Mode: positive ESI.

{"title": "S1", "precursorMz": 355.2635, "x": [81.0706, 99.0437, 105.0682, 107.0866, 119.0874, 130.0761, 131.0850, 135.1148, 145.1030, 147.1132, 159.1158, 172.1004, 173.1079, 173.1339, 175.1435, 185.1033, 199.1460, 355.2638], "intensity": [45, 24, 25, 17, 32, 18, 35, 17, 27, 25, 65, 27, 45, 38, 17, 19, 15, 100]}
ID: Tentative composition C24H35O2+. RT 515 s.

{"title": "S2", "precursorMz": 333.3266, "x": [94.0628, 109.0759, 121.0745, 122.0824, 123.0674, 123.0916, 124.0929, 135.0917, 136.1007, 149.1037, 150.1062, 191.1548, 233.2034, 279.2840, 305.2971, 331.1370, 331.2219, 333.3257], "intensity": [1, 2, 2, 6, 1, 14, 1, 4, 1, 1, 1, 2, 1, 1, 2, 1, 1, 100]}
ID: C22H41N2+; most likely C22H40N2 as [M+H]+. No structure assigned. Confidence 0.80. RT 518 s.
Ranked candidates for C22H40N2 [M+H]+: 1-N,4-N-dioctylbenzene-1,4-diamine, CCCCCCCCNc1ccc(NCCCCCCCC)cc1: 10% | something else: 90%
Assigned peaks: 109.0759 = C6H9N2+ | 123.0916 = C7H11N2+ | 135.0917 = C8H11N2+ loss of C14H30 | 191.1548 = C12H19N2+ loss of C10H22 | 333.3257 = C22H41N2+ precursor

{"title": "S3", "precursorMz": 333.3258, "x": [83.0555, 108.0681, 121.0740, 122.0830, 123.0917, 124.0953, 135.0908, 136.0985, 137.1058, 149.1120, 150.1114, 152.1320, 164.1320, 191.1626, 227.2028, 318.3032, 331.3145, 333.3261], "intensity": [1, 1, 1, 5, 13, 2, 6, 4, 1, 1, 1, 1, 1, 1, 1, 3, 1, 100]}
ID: C22H41N2+; most likely C22H40N2 as [M+H]+. No structure assigned. This scan alone may not settle the call. Confidence 0.74. RT 517 s.
Assigned peaks: 122.0830 = C7H10N2+• | 123.0917 = C7H11N2+ | 135.0908 = C8H11N2+ loss of C14H30 | 136.0985 = C8H12N2+• | 318.3032 = C21H38N2+• | 333.3261 = C22H41N2+ precursor

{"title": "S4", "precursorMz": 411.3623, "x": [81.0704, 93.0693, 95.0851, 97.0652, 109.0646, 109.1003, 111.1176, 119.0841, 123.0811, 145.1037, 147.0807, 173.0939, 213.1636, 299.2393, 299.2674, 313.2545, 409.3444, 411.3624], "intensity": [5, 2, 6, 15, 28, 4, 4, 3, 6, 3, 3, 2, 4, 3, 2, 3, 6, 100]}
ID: Tentative composition C29H47O+. Likely class: Steroids and steroid derivatives. Confidence 0.76. RT 517 s.
Ranked candidates for C29H46O [M+H]+: Stigmasta-4,22-dien-3-one, CCC(C=CC(C)C1CCC2C3CCC4=CC(=O)CCC4(C)C3CCC12C)C(C)C: 10% | CC(C)=C(C)CCC(C)C1CCC2C3C(C)CC4=CC(=O)CCC4(C)C3CCC12C: 7% | C=C(CCC(C)C1CCC2C3CCC4=CC(=O)CCC4(C)C3CCC12C)C(C)(C)C: 5% | C=C(C)C(C)(C)CCC(C)C1CCC2C3CCC4=CC(=O)CCC4(C)C3CCC12C: 5% | something else: 73%
Assigned peaks: 81.0704 = C6H9+ | 93.0693 = C7H9+ | 95.0851 = C7H11+ | 97.0652 = C6H9O+ | 109.0646 = C7H9O+ | 109.1003 = C8H13+ | 111.1176 = C8H15+ | 123.0811 = C8H11O+ | 147.0807 = C10H11O+ | 213.1636 = C16H21+ loss of C13H26O | 411.3624 = C29H47O+ precursor

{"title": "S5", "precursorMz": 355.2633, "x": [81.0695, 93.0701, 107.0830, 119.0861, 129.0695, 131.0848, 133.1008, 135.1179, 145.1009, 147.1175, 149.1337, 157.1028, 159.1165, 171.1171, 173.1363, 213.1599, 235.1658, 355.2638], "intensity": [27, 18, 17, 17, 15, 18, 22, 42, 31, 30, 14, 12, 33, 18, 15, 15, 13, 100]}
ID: Tentative composition C24H35O2+. RT 513 s.

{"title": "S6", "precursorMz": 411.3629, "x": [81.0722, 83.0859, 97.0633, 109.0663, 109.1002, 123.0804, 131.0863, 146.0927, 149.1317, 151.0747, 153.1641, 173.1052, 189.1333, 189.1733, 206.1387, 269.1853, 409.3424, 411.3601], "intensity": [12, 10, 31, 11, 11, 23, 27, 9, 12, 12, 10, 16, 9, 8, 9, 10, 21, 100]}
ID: Tentative composition C29H47O+. This scan alone may not settle the call. RT 518 s.

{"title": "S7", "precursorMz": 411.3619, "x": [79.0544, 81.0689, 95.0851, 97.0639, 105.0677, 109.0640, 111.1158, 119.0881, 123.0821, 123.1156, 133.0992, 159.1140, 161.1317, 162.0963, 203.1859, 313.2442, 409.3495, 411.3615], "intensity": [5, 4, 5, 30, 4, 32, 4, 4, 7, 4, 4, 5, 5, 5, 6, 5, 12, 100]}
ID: C29H47O+; most likely C29H46O as [M+H]+. No structure assigned. Likely class: Steroids and steroid derivatives. Confidence 0.75. RT 516 s.
Ranked candidates for C29H46O [M+H]+: Stigmasta-4,22-dien-3-one, CCC(C=CC(C)C1CCC2C3CCC4=CC(=O)CCC4(C)C3CCC12C)C(C)C: 14% | CC(C)=C(C)CCC(C)C1CCC2C3C(C)CC4=CC(=O)CCC4(C)C3CCC12C: 7% | C=C(CCC(C)C1CCC2C3CCC4=CC(=O)CCC4(C)C3CCC12C)C(C)(C)C: 6% | C=C(C)C(C)(C)CCC(C)C1CCC2C3CCC4=CC(=O)CCC4(C)C3CCC12C: 5% | C=C(CCC(C)C1CCC2C3CCC4=CC(=O)CCC4(C)C3CCC12C)C(C)CC: 4% | something else: 64%
Assigned peaks: 79.0544 = C6H7+ | 81.0689 = C6H9+ | 95.0851 = C7H11+ | 97.0639 = C6H9O+ | 109.0640 = C7H9O+ | 111.1158 = C8H15+ | 161.1317 = C12H17+ | 411.3615 = C29H47O+ precursor

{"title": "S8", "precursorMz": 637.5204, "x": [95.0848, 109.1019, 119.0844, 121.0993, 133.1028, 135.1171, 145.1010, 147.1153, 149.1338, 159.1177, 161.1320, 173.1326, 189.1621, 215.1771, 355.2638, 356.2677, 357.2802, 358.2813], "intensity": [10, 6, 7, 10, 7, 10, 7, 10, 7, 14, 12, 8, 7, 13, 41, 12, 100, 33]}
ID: The ion is C42H69O4+. RT 513 s.

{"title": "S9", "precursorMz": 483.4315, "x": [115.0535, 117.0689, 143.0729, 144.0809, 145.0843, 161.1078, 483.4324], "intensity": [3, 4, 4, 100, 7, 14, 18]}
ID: Likely Tryptamide 482.4, CCCCCCCCCCCCCCCCCCCCCC(=O)NCCc1c[nH]c2ccccc12 or a close isomer (C32H54N2O, [M+H]+). Confidence 0.77. RT 514 s.
Ranked candidates for C32H54N2O [M+H]+: Tryptamide 482.4, CCCCCCCCCCCCCCCCCCCCCC(=O)NCCc1c[nH]c2ccccc12: 77% | something else: 23%
Assigned peaks: 117.0689 = C9H9+ | 144.0809 = C10H10N+ | 161.1078 = C10H13N2+ | 483.4324 = C32H55N2O+ precursor

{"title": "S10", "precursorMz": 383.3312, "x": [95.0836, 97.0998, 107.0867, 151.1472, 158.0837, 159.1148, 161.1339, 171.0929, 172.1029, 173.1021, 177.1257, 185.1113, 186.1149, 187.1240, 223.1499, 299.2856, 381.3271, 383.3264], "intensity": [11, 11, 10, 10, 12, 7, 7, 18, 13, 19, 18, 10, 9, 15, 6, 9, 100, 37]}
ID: Tentative composition C27H43O+. This scan alone may not settle the call. Much of the strong signal is not assigned to this ion. RT 515 s.

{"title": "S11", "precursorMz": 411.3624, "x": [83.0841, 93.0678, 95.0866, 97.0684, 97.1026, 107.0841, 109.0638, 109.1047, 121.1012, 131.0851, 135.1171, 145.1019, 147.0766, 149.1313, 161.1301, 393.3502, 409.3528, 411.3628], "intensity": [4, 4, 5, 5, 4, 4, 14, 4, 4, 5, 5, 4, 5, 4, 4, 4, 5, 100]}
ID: Tentative composition C29H47O+. RT 517 s.

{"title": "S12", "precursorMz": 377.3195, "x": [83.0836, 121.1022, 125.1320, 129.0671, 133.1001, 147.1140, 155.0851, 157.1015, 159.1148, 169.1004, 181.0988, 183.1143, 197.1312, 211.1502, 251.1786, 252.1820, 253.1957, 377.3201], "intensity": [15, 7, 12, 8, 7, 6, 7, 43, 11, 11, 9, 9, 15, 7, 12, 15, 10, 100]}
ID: The ion is C28H41+. This scan alone may not settle the call. RT 519 s.

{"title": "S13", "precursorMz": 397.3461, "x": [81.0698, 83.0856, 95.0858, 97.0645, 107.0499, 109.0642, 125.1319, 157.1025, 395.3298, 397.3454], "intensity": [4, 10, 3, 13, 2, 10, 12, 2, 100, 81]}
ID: The ion is C28H45O+. RT 519 s.

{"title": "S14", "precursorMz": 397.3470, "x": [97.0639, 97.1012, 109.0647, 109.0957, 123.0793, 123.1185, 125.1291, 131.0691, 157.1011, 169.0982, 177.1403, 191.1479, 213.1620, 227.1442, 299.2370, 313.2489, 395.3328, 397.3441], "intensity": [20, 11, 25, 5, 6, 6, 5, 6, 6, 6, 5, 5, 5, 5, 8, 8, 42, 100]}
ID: The ion is C28H45O+. This scan alone may not settle the call. RT 510 s.

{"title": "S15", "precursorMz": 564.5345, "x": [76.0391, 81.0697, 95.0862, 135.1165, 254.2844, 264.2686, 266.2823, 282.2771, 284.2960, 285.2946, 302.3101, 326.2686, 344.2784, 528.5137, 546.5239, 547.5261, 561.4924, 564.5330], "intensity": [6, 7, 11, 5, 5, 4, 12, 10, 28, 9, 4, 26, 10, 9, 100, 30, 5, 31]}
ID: C36H70NO3+; most likely C36H69NO3 as [M+H]+. No structure assigned. Confidence 0.90. RT 520 s.
Assigned peaks: 76.0391 = C2H6NO2+ | 81.0697 = C6H9+ | 95.0862 = C7H11+ | 135.1165 = C10H15+ | 254.2844 = C17H36N+ | 264.2686 = C18H34N+ | 326.2686 = C19H36NO3+ | 528.5137 = C36H66NO+ loss of 2 H2O | 546.5239 = C36H68NO2+ loss of H2O | 564.5330 = C36H70NO3+ precursor

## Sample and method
Organism: Homo sapiens
MS platform: maXis
Sample: method: RP C18 LC-MS/MS positive, maXis qTOF; material: feces (swab extract); extract: 90% ethanol
Study: AMG 500 antibiotics 09222016
Accession: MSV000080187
